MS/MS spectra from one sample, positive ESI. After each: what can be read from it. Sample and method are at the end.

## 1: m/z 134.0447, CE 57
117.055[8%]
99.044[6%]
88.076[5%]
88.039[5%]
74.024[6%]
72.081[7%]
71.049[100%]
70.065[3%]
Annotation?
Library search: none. Formula: undetermined. Fragments with one fitting formula: 74.024 C2H4NO2+, 71.049 C4H7O+. The spectrum may be mixed. Observed at 549 s.

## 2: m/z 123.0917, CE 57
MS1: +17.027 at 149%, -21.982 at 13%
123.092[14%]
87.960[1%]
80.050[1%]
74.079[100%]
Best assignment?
Ion formula probably C7H11N2+. Some main peaks are unassigned, so the spectrum may be mixed. Observed at 576 s.

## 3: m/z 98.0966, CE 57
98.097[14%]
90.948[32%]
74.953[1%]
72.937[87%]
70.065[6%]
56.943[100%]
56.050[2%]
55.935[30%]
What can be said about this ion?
Ion formula C6H12N+; adduct and structure open. Some main peaks are unassigned, so the spectrum may be mixed. The spectrum may be mixed. Observed at 92 s.

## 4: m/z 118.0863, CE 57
118.085[5%] "precursor"
105.045[37%]
95.049[100%]
81.034[7%]
77.039[20%]
72.081[59%] "C4H10N+ (CH2O2 lost)"
55.055[12%] "C4H7+ (CH5NO2 lost)"
53.039[68%] "C4H5+ (CH7NO2 lost)"
51.023[23%] "C4H3+ (CH9NO2 lost)"
50.015[6%]
Best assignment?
Ion formula C5H12NO2+; adduct and structure open. Likely class: Carboxylic acids and derivatives. Estimated probability 1.00. The spectrum may be mixed. Observed at 86 s.

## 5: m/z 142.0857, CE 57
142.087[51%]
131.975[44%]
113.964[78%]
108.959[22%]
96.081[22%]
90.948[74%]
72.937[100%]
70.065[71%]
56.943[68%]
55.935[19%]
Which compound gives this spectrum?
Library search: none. Formula: undetermined. Fragments with one fitting formula: 96.081 C6H10N+, 70.065 C4H8N+. Often a marker: 70.065 (proline immonium); isomers are possible. The spectrum may be mixed. Observed at 430 s.

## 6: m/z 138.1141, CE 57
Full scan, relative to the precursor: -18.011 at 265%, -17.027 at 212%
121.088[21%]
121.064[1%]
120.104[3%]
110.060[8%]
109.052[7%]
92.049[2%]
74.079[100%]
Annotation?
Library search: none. Formula: undetermined. Neutral losses: NH3 to 121.088. Observed at 527 s.

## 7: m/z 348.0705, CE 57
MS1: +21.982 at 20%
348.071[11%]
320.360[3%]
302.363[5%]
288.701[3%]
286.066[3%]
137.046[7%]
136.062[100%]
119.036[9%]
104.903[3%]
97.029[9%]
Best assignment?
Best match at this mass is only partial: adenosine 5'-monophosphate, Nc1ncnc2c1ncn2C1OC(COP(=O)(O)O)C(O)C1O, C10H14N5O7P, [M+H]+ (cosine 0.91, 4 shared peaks). Formula: undetermined. Fragments with one fitting formula: 137.046 C5H5N4O+, 136.062 C5H6N5+, 119.036 C5H3N4+, 97.029 C5H5O2+. Often a marker: 136.062 (protonated adenine); isomers are possible. Observed at 537 s.

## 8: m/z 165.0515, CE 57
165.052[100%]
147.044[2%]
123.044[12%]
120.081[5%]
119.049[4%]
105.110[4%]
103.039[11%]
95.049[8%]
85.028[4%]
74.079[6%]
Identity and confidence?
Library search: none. Formula: undetermined. Fragments with one fitting formula: 123.044 C7H7O2+, 103.039 C4H7O3+, 95.049 C6H7O+, 85.028 C4H5O2+. Observed at 460 s.

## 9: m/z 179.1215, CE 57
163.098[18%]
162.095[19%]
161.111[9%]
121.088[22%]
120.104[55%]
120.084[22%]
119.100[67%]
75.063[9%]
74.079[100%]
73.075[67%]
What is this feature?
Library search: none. Formula: undetermined. Neutral losses: NH3 to 162.095, C2H4O2 to 119.100. Observed at 501 s.

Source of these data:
Source given for the study: Eggerthella lenta
Instrument: Thermo Q Exactive HF hybrid Orbitrap
Run details: arg group: HR; material: Bacterial culture supernatant; time point: TP4; strain: 2243; chromatography: HILIC; ACQUITY UPLC BEH Amide (150 x 2.1mm,1.7um)
Data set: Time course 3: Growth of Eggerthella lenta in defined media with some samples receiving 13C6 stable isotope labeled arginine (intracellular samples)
